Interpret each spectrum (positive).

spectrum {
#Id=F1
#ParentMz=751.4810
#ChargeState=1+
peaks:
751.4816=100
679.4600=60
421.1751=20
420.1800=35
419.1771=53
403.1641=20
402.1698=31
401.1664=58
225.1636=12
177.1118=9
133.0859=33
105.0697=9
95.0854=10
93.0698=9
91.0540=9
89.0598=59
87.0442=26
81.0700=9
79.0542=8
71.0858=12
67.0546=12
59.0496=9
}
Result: C36H72NaO14+; most likely C36H72O14 as [M+Na]+. No structure assigned. This ion alone may not settle the call. Retention 5.8 min.
Peak assignments: 59.0496 C3H7O+ | 67.0546 C5H7+ | 71.0858 C5H11+ | 79.0542 C6H7+ | 81.0700 C6H9+ | 87.0442 C4H7O2+ | 89.0598 C4H9O2+ | 91.0540 C7H7+ | 93.0698 C7H9+ | 95.0854 C7H11+ | 105.0697 C8H9+ | 177.1118 C8H17O4+ | 225.1636 C17H21+ | 401.1664 C15H29O12+ | 419.1771 C15H31O13+ | 751.4816 C36H72NaO14+ (precursor)

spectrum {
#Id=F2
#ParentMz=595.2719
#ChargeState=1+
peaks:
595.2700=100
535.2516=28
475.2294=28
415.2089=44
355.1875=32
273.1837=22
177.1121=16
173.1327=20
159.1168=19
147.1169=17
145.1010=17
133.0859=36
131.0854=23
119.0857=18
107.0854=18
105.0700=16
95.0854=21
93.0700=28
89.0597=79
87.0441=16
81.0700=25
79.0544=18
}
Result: Best ion formula, uncertain: C28H44NaO12+. This ion alone may not settle the call. Retention 5.8 min.
Peak assignments: 79.0544 C6H7+ | 81.0700 C6H9+ | 87.0441 C4H7O2+ | 89.0597 C4H9O2+ | 93.0700 C7H9+ | 95.0854 C7H11+ | 105.0700 C8H9+ | 107.0854 C8H11+ | 119.0857 C9H11+ | 131.0854 C10H11+ | 145.1010 C11H13+ | 147.1169 C11H15+ | 159.1168 C12H15+ | 173.1327 C13H17+ | 177.1121 C8H17O4+ | 355.1875 C20H28NaO4+ | 415.2089 C22H32NaO6+ | 475.2294 C24H36NaO8+ | 535.2516 C26H40NaO10+ | 595.2700 C28H44NaO12+ (precursor)

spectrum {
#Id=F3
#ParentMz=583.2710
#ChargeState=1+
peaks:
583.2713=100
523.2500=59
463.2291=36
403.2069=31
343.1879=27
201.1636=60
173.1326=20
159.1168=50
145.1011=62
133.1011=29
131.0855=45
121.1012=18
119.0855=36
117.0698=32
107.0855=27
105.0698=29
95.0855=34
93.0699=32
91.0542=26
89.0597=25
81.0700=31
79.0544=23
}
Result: C27H44NaO12+; most likely C27H44O12 as [M+Na]+. No structure assigned. This ion alone may not settle the call. Retention 5.8 min.
Peak assignments: 79.0544 C6H7+ | 81.0700 C6H9+ | 89.0597 C4H9O2+ | 91.0542 C7H7+ | 93.0699 C7H9+ | 95.0855 C7H11+ | 105.0698 C8H9+ | 107.0855 C8H11+ | 117.0698 C9H9+ | 119.0855 C9H11+ | 121.1012 C9H13+ | 131.0855 C10H11+ | 145.1011 C11H13+ | 159.1168 C12H15+ | 173.1326 C13H17+ | 201.1636 C15H21+ | 343.1879 C19H28NaO4+ | 463.2291 C23H36NaO8+ | 523.2500 C25H40NaO10+ | 583.2713 C27H44NaO12+ (precursor)

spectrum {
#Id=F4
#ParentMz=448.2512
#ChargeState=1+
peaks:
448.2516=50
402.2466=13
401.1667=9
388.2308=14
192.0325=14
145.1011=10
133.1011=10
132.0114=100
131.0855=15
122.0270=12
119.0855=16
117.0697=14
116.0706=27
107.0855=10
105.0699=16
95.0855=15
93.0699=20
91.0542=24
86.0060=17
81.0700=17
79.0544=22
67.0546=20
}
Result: Ranked ion formulas (unconfirmed): C25H38NO4S+ 0.90. The first would be C25H37NO4S as [M+H]+. Under C25H38NO4S+: main product ions: 402.2466 C24H36NO2S+, 388.2308 C23H34NO2S+, 192.0325 C6H10NO4S+, 145.1011 C11H13+, 132.0114 C4H6NO2S+, 131.0855 C10H11+, 122.0270 C3H8NO2S+, 119.0855 C9H11+, 117.0697 C9H9+, 116.0706 C5H10NO2+, 107.0855 C8H11+, 105.0699 C8H9+, 95.0855 C7H11+, 93.0699 C7H9+, 91.0542 C7H7+, 86.0060 C3H4NS+, 81.0700 C6H9+, 79.0544 C6H7+, 67.0546 C5H7+. Neutral losses: CH2O2 to 402.2466, C2H4O2 to 388.2308. Retention 5.8 min.

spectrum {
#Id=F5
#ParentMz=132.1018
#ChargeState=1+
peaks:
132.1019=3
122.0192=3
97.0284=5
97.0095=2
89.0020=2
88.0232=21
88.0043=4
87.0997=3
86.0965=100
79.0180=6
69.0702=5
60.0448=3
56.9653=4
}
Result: Tentatively Leucine, CC(C)CC(N)C(=O)O or a related isomer (C6H13NO2, [M+H]+). Class: Carboxylic acids and derivatives. Retention 5.8 min.
Peak assignments: 69.0702 C5H9+ | 86.0965 C5H12N+ | 132.1019 C6H14NO2+ (precursor)
Chance of each structure for C6H13NO2 [M+H]+: Leucine, CC(C)CC(N)C(=O)O (0.50) | Isoleucine, CCC(C)C(N)C(=O)O (0.08) | Norleucine, CCCCC(N)C(=O)O (0.03) | not listed (0.39)

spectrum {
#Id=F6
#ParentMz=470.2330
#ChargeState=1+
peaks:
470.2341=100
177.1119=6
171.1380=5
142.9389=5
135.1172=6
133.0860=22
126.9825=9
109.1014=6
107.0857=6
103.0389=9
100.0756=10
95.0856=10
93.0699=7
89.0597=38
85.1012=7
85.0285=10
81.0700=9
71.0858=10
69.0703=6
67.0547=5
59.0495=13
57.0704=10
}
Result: Low-mass fragments fit 135.1172 C10H15+, 109.1014 C8H13+, 107.0857 C8H11+, 103.0389 C4H7O3+, 95.0856 C7H11+, 93.0699 C7H9+, 89.0597 C4H9O2+, 85.1012 C6H13+, 85.0285 C4H5O2+, 81.0700 C6H9+, 71.0858 C5H11+, 69.0703 C5H9+, 67.0547 C5H7+, 59.0495 C3H7O+, 57.0704 C4H9+. Possible markers: 89.0597 (polyethylene glycol unit). Retention 5.8 min.

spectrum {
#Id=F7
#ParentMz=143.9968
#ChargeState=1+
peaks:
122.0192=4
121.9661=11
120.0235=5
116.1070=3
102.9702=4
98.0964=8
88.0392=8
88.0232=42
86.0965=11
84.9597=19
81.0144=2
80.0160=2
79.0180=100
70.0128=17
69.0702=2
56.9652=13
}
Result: Low-mass fragments fit 79.0180 C5H3O+. Retention 5.9 min.

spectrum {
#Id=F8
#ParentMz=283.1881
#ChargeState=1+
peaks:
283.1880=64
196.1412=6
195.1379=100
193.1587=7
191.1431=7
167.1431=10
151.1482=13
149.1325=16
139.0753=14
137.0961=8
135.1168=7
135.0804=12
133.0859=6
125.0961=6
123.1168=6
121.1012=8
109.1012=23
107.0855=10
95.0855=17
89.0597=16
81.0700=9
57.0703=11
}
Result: Low-mass fragments fit 89.0597 C4H9O2+, 81.0700 C6H9+, 57.0703 C4H9+. Possible markers: 89.0597 (polyethylene glycol unit). Retention 5.9 min.

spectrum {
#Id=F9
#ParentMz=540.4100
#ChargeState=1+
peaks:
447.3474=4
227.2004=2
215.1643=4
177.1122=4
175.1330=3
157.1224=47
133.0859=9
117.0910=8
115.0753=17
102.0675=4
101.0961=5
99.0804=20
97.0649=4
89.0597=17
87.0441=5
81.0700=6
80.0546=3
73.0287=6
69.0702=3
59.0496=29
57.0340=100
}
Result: C27H58NO9+; most likely C27H54O9 as [M+NH4]+. No structure assigned. Retention 5.9 min.
Peak assignments: 57.0340 C3H5O+ | 59.0496 C3H7O+ | 73.0287 C3H5O2+ | 81.0700 C6H9+ | 87.0441 C4H7O2+ | 89.0597 C4H9O2+ | 99.0804 C6H11O+ | 101.0961 C6H13O+ | 115.0753 C6H11O2+ | 117.0910 C6H13O2+ | 157.1224 C9H17O2+
Chance of each structure for C27H54O9 [M+NH4]+: C=CCOCC(C)OCC(C)OCC(C)OCC(C)OCC(C)OCC(C)OCC(C)OCC(C)O (in silico) (0.09) | C=CCOC(C)COC(C)COC(C)COC(C)COC(C)COC(C)COC(C)COC(C)CO (in silico) (0.06) | CCC(C)(C)C(=O)OCCCOCCCOCCCOCCCOCCCOCCCOCCCO (0.04) | not listed (0.81)

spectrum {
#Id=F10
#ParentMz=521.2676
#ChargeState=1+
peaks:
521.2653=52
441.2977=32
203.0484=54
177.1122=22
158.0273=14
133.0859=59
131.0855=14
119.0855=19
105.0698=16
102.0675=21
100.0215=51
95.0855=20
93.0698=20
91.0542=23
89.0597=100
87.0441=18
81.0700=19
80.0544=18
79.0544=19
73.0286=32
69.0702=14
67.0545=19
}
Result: Ranked ion formulas (unconfirmed): C27H41N2O6S+ 0.21. Low-mass fragments fit 131.0855 C10H11+, 119.0855 C9H11+, 105.0698 C8H9+, 95.0855 C7H11+, 93.0698 C7H9+, 91.0542 C7H7+, 89.0597 C4H9O2+, 87.0441 C4H7O2+, 81.0700 C6H9+, 79.0544 C6H7+, 73.0286 C3H5O2+, 69.0702 C5H9+, 67.0545 C5H7+. Possible markers: 91.0542 (benzyl or tropylium), 89.0597 (polyethylene glycol unit). Retention 5.9 min.

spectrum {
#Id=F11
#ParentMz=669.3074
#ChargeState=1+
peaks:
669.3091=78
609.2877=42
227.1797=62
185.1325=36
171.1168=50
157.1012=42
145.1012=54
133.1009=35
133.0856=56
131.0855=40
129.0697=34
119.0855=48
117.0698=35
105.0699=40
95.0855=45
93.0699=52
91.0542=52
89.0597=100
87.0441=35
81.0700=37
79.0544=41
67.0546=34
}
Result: Ranked ion formulas (unconfirmed): C28H49N2O16+ 0.43. Neutral losses: C2H4O2 to 609.2877. Low-mass fragments fit 171.1168 C13H15+, 157.1012 C12H13+, 145.1012 C11H13+, 131.0855 C10H11+, 129.0697 C10H9+, 119.0855 C9H11+, 117.0698 C9H9+, 105.0699 C8H9+, 95.0855 C7H11+, 93.0699 C7H9+, 91.0542 C7H7+, 89.0597 C4H9O2+, 87.0441 C4H7O2+, 81.0700 C6H9+, 79.0544 C6H7+, 67.0546 C5H7+. Possible markers: 91.0542 (benzyl or tropylium), 89.0597 (polyethylene glycol unit). Retention 6.0 min.

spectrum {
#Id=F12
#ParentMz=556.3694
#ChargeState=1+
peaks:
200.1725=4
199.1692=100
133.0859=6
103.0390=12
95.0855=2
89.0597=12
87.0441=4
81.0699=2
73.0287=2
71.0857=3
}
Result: Tentatively CCCCCCCCCC(=O)OCCOCCOCCOCCOCCOCCOCCOCC(=O)O (C26H50O11, [M+NH4]+). Retention 6.0 min.
Peak assignments: 87.0441 C4H7O2+ | 89.0597 C4H9O2+ | 103.0390 C4H7O3+ | 199.1692 C12H23O2+
Chance of each structure for C26H50O11 [M+NH4]+: CCCCCCCCCC(=O)OCCOCCOCCOCCOCCOCCOCCOCC(=O)O (0.62) | not listed (0.38)

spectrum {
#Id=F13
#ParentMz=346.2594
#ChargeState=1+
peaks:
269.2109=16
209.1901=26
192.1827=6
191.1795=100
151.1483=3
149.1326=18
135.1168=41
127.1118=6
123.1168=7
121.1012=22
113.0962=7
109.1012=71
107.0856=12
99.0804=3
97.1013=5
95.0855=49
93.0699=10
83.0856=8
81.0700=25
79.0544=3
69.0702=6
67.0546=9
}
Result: C18H36NO5+; most likely C18H32O5 as [M+NH4]+. No structure assigned. Retention 6.0 min.
Peak assignments: 67.0546 C5H7+ | 69.0702 C5H9+ | 81.0700 C6H9+ | 83.0856 C6H11+ | 93.0699 C7H9+ | 95.0855 C7H11+ | 97.1013 C7H13+ | 107.0856 C8H11+ | 109.1012 C8H13+ | 113.0962 C7H13O+ | 121.1012 C9H13+ | 123.1168 C9H15+ | 127.1118 C8H15O+ | 135.1168 C10H15+ | 149.1326 C11H17+ | 209.1901 C14H25O+ | 269.2109 C16H29O3+

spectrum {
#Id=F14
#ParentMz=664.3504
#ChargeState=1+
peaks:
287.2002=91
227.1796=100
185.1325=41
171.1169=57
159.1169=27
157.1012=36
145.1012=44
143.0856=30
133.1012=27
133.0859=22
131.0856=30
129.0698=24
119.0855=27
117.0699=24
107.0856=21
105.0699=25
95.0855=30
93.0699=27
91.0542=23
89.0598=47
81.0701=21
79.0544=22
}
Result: Ranked ion formulas (unconfirmed): C31H54NO14+ 0.09; C38H50NO9+ 0.08. Low-mass fragments fit 171.1169 C13H15+, 159.1169 C12H15+, 157.1012 C12H13+, 145.1012 C11H13+, 143.0856 C11H11+, 131.0856 C10H11+, 129.0698 C10H9+, 119.0855 C9H11+, 117.0699 C9H9+, 107.0856 C8H11+, 105.0699 C8H9+, 95.0855 C7H11+, 93.0699 C7H9+, 91.0542 C7H7+, 89.0598 C4H9O2+, 81.0701 C6H9+, 79.0544 C6H7+. Possible markers: 91.0542 (benzyl or tropylium), 89.0598 (polyethylene glycol unit). Retention 6.0 min.

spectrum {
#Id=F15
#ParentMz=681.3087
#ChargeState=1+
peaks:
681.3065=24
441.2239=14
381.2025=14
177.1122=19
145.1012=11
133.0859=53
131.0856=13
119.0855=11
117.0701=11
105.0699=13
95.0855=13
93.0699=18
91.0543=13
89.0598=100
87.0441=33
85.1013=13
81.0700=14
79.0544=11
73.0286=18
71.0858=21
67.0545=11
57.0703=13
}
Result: Ranked ion formulas (unconfirmed): C32H50NaO14+ 0.26. Low-mass fragments fit 145.1012 C11H13+, 131.0856 C10H11+, 119.0855 C9H11+, 117.0701 C9H9+, 105.0699 C8H9+, 95.0855 C7H11+, 93.0699 C7H9+, 91.0543 C7H7+, 89.0598 C4H9O2+, 87.0441 C4H7O2+, 85.1013 C6H13+, 81.0700 C6H9+, 79.0544 C6H7+, 73.0286 C3H5O2+, 71.0858 C5H11+, 67.0545 C5H7+, 57.0703 C4H9+. Possible markers: 89.0598 (polyethylene glycol unit). Retention 6.0 min.

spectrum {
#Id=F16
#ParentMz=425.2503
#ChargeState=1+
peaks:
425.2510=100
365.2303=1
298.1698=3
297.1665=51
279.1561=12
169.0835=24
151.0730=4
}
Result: C21H38NaO7+; most likely C21H38O7 as [M+Na]+. No structure assigned. This scan alone may not settle the call. Retention 6.0 min.
Peak assignments: 151.0730 C7H12NaO2+ | 169.0835 C7H14NaO3+ | 279.1561 C14H24NaO4+ | 297.1665 C14H26NaO5+ | 425.2510 C21H38NaO7+ (precursor)

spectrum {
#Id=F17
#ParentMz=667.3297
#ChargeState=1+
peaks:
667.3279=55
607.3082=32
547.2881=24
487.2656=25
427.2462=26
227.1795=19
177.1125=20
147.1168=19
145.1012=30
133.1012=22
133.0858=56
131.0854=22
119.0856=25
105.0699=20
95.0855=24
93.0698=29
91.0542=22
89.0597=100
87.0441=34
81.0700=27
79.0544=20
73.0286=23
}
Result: C32H52NaO13+; most likely C32H52O13 as [M+Na]+. No structure assigned. This ion alone may not settle the call. Retention 6.0 min.
Peak assignments: 73.0286 C3H5O2+ | 79.0544 C6H7+ | 81.0700 C6H9+ | 87.0441 C4H7O2+ | 89.0597 C4H9O2+ | 91.0542 C7H7+ | 93.0698 C7H9+ | 95.0855 C7H11+ | 105.0699 C8H9+ | 119.0856 C9H11+ | 131.0854 C10H11+ | 145.1012 C11H13+ | 147.1168 C11H15+ | 177.1125 C8H17O4+ | 227.1795 C17H23+ | 427.2462 C24H36NaO5+ | 487.2656 C26H40NaO7+ | 607.3082 C30H48NaO11+ | 667.3279 C32H52NaO13+ (precursor)

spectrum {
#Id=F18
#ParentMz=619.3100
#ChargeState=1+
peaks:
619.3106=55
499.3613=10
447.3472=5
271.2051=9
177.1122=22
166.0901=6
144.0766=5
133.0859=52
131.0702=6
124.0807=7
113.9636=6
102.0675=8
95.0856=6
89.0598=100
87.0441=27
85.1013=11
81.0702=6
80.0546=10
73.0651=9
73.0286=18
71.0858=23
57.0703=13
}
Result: Ranked ion formulas (unconfirmed): C33H47O11+ 0.44. Low-mass fragments fit 144.0766 C5H10N3O2+, 95.0856 C7H11+, 89.0598 C4H9O2+, 87.0441 C4H7O2+, 85.1013 C6H13+, 81.0702 C6H9+, 73.0651 C4H9O+, 73.0286 C3H5O2+, 71.0858 C5H11+, 57.0703 C4H9+. Possible markers: 89.0598 (polyethylene glycol unit). Retention 6.0 min.

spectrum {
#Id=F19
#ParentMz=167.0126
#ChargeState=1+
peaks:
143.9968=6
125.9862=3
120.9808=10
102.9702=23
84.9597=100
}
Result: Reads as calcium adduct ion (CaC5H7N2O2+). Retention 6.0 min.

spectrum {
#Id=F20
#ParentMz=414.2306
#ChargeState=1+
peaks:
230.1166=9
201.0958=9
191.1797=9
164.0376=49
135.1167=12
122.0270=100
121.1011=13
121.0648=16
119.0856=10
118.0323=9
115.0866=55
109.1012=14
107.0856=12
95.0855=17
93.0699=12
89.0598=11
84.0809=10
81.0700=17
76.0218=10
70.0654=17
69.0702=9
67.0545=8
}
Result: C21H36NO5S+; most likely C21H35NO5S as [M+H]+. No structure assigned. Retention 6.0 min.
Peak assignments: 67.0545 C5H7+ | 69.0702 C5H9+ | 70.0654 C4H8N+ | 76.0218 C2H6NS+ | 81.0700 C6H9+ | 84.0809 C5H10N+ | 93.0699 C7H9+ | 95.0855 C7H11+ | 107.0856 C8H11+ | 109.1012 C8H13+ | 118.0323 C4H8NOS+ | 119.0856 C9H11+ | 121.0648 C8H9O+ | 121.1011 C9H13+ | 122.0270 C3H8NO2S+ | 135.1167 C10H15+ | 164.0376 C5H10NO3S+ | 191.1797 C14H23+
Chance of each structure for C21H35NO5S [M+H]+: CCCCCCCCCC=CC=CC(CC(=O)O)SCC(NC(C)=O)C(=O)O (in silico) (0.12) | not listed (0.88)

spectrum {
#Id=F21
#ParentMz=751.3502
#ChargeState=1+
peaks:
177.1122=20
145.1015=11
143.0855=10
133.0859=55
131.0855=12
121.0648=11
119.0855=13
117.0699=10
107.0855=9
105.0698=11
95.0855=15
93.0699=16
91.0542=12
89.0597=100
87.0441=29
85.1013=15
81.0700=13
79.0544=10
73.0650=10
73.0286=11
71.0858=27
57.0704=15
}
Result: Ranked ion formulas (unconfirmed): C38H55O15+ 0.09. Low-mass fragments fit 145.1015 C11H13+, 143.0855 C11H11+, 131.0855 C10H11+, 121.0648 C8H9O+, 119.0855 C9H11+, 117.0699 C9H9+, 107.0855 C8H11+, 105.0698 C8H9+, 95.0855 C7H11+, 93.0699 C7H9+, 91.0542 C7H7+, 89.0597 C4H9O2+, 87.0441 C4H7O2+, 85.1013 C6H13+, 81.0700 C6H9+, 79.0544 C6H7+, 73.0650 C4H9O+, 73.0286 C3H5O2+, 71.0858 C5H11+, 57.0704 C4H9+. Possible markers: 89.0597 (polyethylene glycol unit). Retention 6.1 min.

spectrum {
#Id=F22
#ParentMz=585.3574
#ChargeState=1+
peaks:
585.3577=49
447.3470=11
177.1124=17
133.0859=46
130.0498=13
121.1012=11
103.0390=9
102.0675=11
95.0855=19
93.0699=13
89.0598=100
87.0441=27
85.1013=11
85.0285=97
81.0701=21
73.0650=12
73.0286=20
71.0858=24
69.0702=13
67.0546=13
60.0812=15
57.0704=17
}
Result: Low-mass fragments fit 130.0498 C5H8NO3+, 121.1012 C9H13+, 103.0390 C4H7O3+, 95.0855 C7H11+, 93.0699 C7H9+, 89.0598 C4H9O2+, 87.0441 C4H7O2+, 85.1013 C6H13+, 85.0285 C4H5O2+, 81.0701 C6H9+, 73.0650 C4H9O+, 73.0286 C3H5O2+, 71.0858 C5H11+, 69.0702 C5H9+, 67.0546 C5H7+, 60.0812 C3H10N+, 57.0704 C4H9+. Possible markers: 89.0598 (polyethylene glycol unit), 85.0285 (the acylcarnitine marker). Retention 6.1 min.

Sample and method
Species: Homo sapiens
MS platform: Q Exactive
Study design: Untargeted metabolomics of stool from healthy participants, part of a study of eating behavior development.
Method: C18 RP-UHPLC, Q Exactive, positive mode
Extract: ethanol-water (9:1)
Material: stool
Clinical group: healthy
Dataset: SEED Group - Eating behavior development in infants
